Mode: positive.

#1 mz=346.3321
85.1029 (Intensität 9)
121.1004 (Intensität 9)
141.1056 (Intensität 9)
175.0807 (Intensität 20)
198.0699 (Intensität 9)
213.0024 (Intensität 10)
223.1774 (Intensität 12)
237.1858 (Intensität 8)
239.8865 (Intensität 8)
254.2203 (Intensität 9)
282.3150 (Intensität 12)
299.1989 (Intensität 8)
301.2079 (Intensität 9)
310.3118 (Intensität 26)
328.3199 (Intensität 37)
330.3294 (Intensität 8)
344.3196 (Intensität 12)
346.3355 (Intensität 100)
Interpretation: Neutral losses: H2O to 328.3199, CH2O2 + H2O to 282.3150. Fragments with one fitting formula: 121.1004 C9H13+. Retention 4.9 min.

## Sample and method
Organism or sample type: Homo sapiens
Acquired on: maXis
Clinical group: healthy
Method: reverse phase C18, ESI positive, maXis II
Extract: methanol-water (1:1)
Material: feces
Project: twin study
Keywords: fecal, NAFLD, twins
